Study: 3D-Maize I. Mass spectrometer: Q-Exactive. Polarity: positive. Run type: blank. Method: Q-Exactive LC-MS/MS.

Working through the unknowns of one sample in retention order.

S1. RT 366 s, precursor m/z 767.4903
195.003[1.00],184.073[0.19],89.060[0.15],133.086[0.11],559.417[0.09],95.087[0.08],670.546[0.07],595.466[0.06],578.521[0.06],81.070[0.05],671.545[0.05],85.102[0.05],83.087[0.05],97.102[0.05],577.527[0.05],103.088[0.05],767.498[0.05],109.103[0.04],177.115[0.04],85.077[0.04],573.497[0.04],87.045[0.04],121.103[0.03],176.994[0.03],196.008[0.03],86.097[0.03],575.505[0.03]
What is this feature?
By mass alone: 89.060 C4H9O2+, 81.070 C6H9+.

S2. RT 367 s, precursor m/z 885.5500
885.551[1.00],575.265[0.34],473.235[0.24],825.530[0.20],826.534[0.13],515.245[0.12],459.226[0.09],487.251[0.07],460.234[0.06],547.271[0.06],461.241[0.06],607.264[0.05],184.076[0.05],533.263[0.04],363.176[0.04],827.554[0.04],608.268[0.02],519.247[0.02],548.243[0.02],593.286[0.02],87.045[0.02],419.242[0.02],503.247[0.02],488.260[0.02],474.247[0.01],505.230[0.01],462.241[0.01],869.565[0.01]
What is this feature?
Ion formula probably C55H73N4O6+. This scan alone may not settle the call. Estimated probability 0.80.
Peak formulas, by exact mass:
- m/z 87.045 C4H7O2+
- m/z 184.076 C12H10NO+
- m/z 363.176 C27H23O+
- m/z 459.226 C23H31N4O6+
- m/z 460.234 C23H32N4O6+•
- m/z 461.241 C23H33N4O6+
- m/z 488.260 C34H34NO2+
- m/z 503.247 C32H31N4O2+
- m/z 547.271 C34H35N4O3+
- m/z 575.265 C35H35N4O4+
- m/z 826.534 C54H70N2O5+•
- m/z 885.551 C55H73N4O6+ precursor
Candidates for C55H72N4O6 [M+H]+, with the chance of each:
- C=CC1=C(C)C2=NC1=CC1=NC(=C(CC)C1=CO)C=C1N=C3C(=C1C)C(=O)C(C(=O)OC)C3=C1NC(=C2)C(C)C1CCC(=O)OCC=C(C)CCCC(C)CCCC(C)CCCC(C)C, p=0.04
- CCC1c2cc3[nH]c4c(c3C)C(=O)C(C(=O)OC)=c4c3nc(cc4[nH]c(cc(n2)C1C)c(=C(C)O)c4C)C(C)C3CCC(=O)OCC=C(C)CCCC(C)CCC=C(C)CCC=C(C)C, p=0.04
- C=Cc1c(C)c2cc3nc(c4c5[nH]c(cc6nc(cc1[nH]2)C(C)=C6CC)c(C)c5C(=O)C4C(=O)OC)C(CCC(=O)OCC=C(C)CCCC(C)CCC(=O)C(C)CCCC(C)C)C3C (in silico), p=0.03
- none of these, p=0.89

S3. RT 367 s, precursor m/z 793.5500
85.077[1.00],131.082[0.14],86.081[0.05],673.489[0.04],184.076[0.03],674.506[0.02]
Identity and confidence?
Ion formula probably C44H78N2O8P+. Another ion of the same compound would help confirm this. Estimated probability 0.59.
Peak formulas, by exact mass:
- m/z 85.077 C4H9N2+
- m/z 131.082 C5H11N2O2+

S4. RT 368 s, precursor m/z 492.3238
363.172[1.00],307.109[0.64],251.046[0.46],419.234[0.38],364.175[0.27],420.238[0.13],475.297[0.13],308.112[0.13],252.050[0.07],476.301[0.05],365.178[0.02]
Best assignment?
[M+NH4]+ of C28H43O4P; best candidate, uncertain: bis(2,4-ditert-butylphenyl) hydrogen phosphate, CC(C)(C)c1ccc(OP(=O)(O)Oc2ccc(C(C)(C)C)cc2C(C)(C)C)c(C(C)(C)C)c1. Likely class: Organic phosphoric acids and derivatives. Estimated probability 0.64.
Peak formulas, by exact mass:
- m/z 251.046 C12H12O4P+
- m/z 307.109 C16H20O4P+
- m/z 363.172 C20H28O4P+
- m/z 419.234 C24H36O4P+ (loss of C4H11N)
- m/z 475.297 C28H44O4P+ (loss of NH3)
Candidates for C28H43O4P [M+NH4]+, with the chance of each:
- bis(2,4-ditert-butylphenyl) hydrogen phosphate, CC(C)(C)c1ccc(OP(=O)(O)Oc2ccc(C(C)(C)C)cc2C(C)(C)C)c(C(C)(C)C)c1, p=0.64
- bis(2,6-ditert-butylphenyl) hydrogen phosphate, CC(C)(C)c1cccc(C(C)(C)C)c1OP(=O)(O)Oc1c(C(C)(C)C)cccc1C(C)(C)C, p=0.04
- bis(3,5-ditert-butylphenyl) hydrogen phosphate, CC(C)(C)c1cc(OP(=O)(O)Oc2cc(C(C)(C)C)cc(C(C)(C)C)c2)cc(C(C)(C)C)c1, p=0.03
- none of these, p=0.29

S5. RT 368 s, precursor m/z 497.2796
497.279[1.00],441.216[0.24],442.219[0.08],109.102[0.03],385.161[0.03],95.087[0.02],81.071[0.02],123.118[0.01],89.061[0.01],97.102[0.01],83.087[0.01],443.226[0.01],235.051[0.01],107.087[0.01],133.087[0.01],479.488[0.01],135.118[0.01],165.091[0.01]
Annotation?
Ion C28H43NaO4P+, likely [M+Na]+ of C28H43O4P; structure open. Likely class: Organic phosphoric acids and derivatives. Another ion of the same compound would help confirm this. Estimated probability 0.84.
Peak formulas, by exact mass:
- m/z 109.102 C8H13+
- m/z 441.216 C24H35NaO4P+ (loss of C4H8)
- m/z 497.279 C28H43NaO4P+ precursor

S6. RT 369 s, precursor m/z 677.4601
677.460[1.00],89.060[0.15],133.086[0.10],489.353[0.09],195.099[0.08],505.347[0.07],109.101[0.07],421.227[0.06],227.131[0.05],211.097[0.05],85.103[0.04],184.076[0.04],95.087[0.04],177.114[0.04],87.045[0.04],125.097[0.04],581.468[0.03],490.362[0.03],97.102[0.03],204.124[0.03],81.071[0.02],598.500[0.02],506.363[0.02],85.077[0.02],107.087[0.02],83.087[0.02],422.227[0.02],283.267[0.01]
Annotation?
Ion formula probably C37H66NaO9+.
Peak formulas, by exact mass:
- m/z 81.071 C6H9+
- m/z 95.087 C7H11+
- m/z 97.102 C7H13+
- m/z 107.087 C8H11+
- m/z 109.101 C8H13+
- m/z 125.097 C8H13O+
- m/z 195.099 C9H16NaO3+
- m/z 211.097 C11H15O4+
- m/z 506.363 C30H50O6+•
- m/z 677.460 C37H66NaO9+ precursor

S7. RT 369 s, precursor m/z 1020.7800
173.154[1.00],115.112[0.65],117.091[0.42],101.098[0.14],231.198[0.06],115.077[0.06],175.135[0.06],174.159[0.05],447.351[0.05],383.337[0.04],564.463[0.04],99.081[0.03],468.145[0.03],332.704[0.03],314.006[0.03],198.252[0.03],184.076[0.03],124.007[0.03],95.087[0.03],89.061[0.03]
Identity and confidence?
Ion formula probably C52H110NO17+. Estimated probability 0.64.
Peak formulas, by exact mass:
- m/z 115.077 C6H11O2+
- m/z 115.112 C7H15O+
- m/z 117.091 C6H13O2+
- m/z 173.154 C10H21O2+
Candidates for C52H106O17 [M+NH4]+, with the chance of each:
- CCCCOCC(C)OCC(C)OCC(C)OCC(C)OCC(C)OCC(C)OCC(C)OCC(C)OCC(C)OCC(C)OCC(C)OCC(C)OCC(C)OCC(C)OCC(C)OCC(C)O, p=0.48
- none of these, p=0.52

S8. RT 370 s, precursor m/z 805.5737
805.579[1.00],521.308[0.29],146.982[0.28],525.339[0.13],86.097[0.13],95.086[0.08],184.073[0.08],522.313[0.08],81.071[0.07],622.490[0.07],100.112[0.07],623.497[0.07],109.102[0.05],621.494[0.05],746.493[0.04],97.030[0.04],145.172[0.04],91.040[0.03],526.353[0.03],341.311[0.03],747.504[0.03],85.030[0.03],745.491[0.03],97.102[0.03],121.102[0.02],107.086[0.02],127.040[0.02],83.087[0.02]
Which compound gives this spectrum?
By mass alone: 109.102 C8H13+, 107.086 C8H11+, 100.112 C6H14N+, 95.086 C7H11+, 86.097 C5H12N+, 83.087 C6H11+, 81.071 C6H9+.

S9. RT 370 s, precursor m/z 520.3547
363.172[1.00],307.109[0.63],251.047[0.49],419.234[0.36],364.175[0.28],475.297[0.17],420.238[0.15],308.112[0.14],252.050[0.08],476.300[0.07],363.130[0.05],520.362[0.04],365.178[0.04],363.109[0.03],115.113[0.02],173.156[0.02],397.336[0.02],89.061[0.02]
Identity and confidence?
[M+NH4]+ of C30H47O4P; best candidate, uncertain: bis(2,4-ditert-butylphenyl) ethyl phosphate, CCOP(=O)(Oc1ccc(C(C)(C)C)cc1C(C)(C)C)Oc1ccc(C(C)(C)C)cc1C(C)(C)C. Estimated probability 0.67.
Peak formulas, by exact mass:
- m/z 251.047 C12H12O4P+
- m/z 307.109 C16H20O4P+
- m/z 363.172 C20H28O4P+
- m/z 419.234 C24H36O4P+
- m/z 475.297 C28H44O4P+ (loss of C2H7N)
- m/z 520.362 C30H51NO4P+ precursor
Candidates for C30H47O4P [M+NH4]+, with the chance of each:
- bis(2,4-ditert-butylphenyl) ethyl phosphate, CCOP(=O)(Oc1ccc(C(C)(C)C)cc1C(C)(C)C)Oc1ccc(C(C)(C)C)cc1C(C)(C)C, p=0.67
- none of these, p=0.33

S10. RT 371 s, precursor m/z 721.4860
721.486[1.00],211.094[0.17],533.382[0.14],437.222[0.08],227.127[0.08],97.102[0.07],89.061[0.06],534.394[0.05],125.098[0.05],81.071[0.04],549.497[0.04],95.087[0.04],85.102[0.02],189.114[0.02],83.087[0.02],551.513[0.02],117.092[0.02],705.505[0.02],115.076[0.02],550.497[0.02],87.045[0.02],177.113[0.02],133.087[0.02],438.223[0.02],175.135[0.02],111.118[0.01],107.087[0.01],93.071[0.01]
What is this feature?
Ion formula probably C39H70NaO10+.
Peak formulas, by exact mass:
- m/z 83.087 C6H11+
- m/z 85.102 C6H13+
- m/z 87.045 C4H7O2+
- m/z 93.071 C7H9+
- m/z 95.087 C7H11+
- m/z 97.102 C7H13+
- m/z 107.087 C8H11+
- m/z 115.076 C6H11O2+
- m/z 117.092 C6H13O2+
- m/z 211.094 C9H16NaO4+
- m/z 227.127 C12H19O4+
- m/z 533.382 C30H54NaO6+
- m/z 534.394 C32H54O6+•
- m/z 721.486 C39H70NaO10+ precursor

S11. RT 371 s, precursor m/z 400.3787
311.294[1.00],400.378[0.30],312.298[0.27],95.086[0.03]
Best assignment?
[M]+ of C24H50NO3; a weak lead is 2-hydroxyethyl-dimethyl-(2-octadecanoyloxyethyl)azanium, CCCCCCCCCCCCCCCCCC(=O)OCC[N+](C)(C)CCO or something close to it. Estimated probability 0.59.
Peak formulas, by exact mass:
- m/z 311.294 C20H39O2+ (loss of C4H11NO)
- m/z 400.378 C24H50NO3+ precursor
Candidates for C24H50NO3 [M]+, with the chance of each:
- 2-hydroxyethyl-dimethyl-(2-octadecanoyloxyethyl)azanium, CCCCCCCCCCCCCCCCCC(=O)OCC[N+](C)(C)CCO, p=0.59
- none of these, p=0.41

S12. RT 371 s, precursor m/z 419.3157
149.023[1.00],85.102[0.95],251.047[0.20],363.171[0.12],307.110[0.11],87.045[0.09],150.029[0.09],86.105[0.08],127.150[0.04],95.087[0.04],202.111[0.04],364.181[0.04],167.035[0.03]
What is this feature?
[M+H]+ of C26H42O4; a weak lead is Diisononyl phthalate, CC(C)CCCCCCOC(=O)c1ccccc1C(=O)OCCCCCCC(C)C or something close to it. Likely class: Benzene and substituted derivatives. This scan alone may not settle the call. Estimated probability 0.60.
Peak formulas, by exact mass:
- m/z 85.102 C6H13+
- m/z 87.045 C4H7O2+
- m/z 149.023 C8H5O3+
Candidates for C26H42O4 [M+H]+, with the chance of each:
- Diisononyl phthalate, CC(C)CCCCCCOC(=O)c1ccccc1C(=O)OCCCCCCC(C)C, p=0.60
- Bis(3,5,5-trimethylhexyl) phthalate, CC(CCOC(=O)c1ccccc1C(=O)OCCC(C)CC(C)(C)C)CC(C)(C)C, p=0.03
- none of these, p=0.37

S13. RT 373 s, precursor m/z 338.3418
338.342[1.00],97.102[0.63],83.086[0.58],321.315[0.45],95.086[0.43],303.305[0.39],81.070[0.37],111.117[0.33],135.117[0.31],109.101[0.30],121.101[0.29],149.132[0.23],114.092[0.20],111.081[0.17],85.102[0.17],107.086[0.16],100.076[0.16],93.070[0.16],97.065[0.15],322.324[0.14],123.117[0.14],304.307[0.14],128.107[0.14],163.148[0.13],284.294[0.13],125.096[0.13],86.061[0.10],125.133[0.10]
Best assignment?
Ion C22H44NO+, likely [M+H]+ of C22H43NO; structure open. Likely class: Fatty Acyls. Estimated probability 0.97.
Peak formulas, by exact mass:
- m/z 81.070 C6H9+
- m/z 83.086 C6H11+
- m/z 85.102 C6H13+
- m/z 86.061 C4H8NO+
- m/z 93.070 C7H9+
- m/z 95.086 C7H11+
- m/z 97.065 C6H9O+
- m/z 97.102 C7H13+
- m/z 100.076 C5H10NO+
- m/z 107.086 C8H11+
- m/z 109.101 C8H13+
- m/z 111.081 C7H11O+
- m/z 111.117 C8H15+
- m/z 114.092 C6H12NO+
- m/z 121.101 C9H13+
- m/z 123.117 C9H15+
- m/z 125.096 C8H13O+
- m/z 125.133 C9H17+
- m/z 128.107 C7H14NO+
- m/z 135.117 C10H15+
- m/z 149.132 C11H17+
- m/z 163.148 C12H19+
- m/z 303.305 C22H39+ (loss of H2O + NH3)
- m/z 321.315 C22H41O+ (loss of NH3)
- m/z 338.342 C22H44NO+ precursor

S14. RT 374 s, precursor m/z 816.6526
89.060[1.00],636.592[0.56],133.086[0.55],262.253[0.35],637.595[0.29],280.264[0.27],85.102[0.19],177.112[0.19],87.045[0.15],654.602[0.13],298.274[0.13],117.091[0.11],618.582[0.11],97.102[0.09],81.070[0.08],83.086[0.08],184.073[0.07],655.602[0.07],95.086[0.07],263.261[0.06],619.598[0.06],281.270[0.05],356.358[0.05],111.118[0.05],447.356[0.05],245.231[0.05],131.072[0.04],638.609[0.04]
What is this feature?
Mass differences fit C6H10O5 to 654.602, C6H12O6 to 636.592. By mass alone: 97.102 C7H13+, 95.086 C7H11+, 89.060 C4H9O2+, 87.045 C4H7O2+, 85.102 C6H13+, 83.086 C6H11+, 81.070 C6H9+.

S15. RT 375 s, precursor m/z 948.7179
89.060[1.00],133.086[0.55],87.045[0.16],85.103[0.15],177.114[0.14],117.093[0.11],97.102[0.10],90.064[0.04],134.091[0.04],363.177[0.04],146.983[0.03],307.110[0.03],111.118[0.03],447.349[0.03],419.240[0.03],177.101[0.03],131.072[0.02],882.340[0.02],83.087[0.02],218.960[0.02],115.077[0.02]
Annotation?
Ion C48H102NO16+, likely [M+NH4]+ of C48H98O16; structure open. Estimated probability 0.88.
Peak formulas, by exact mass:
- m/z 87.045 C4H7O2+
- m/z 89.060 C4H9O2+
- m/z 97.102 C7H13+
- m/z 133.086 C6H13O3+
Candidates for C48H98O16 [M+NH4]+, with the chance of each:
- CCCCCCCCCCCCCCCCCCOCCOCCOCCOCCOCCOCCOCCOCCOCCOCCOCCOCCOCCOCCOCCO, p=0.48
- none of these, p=0.52
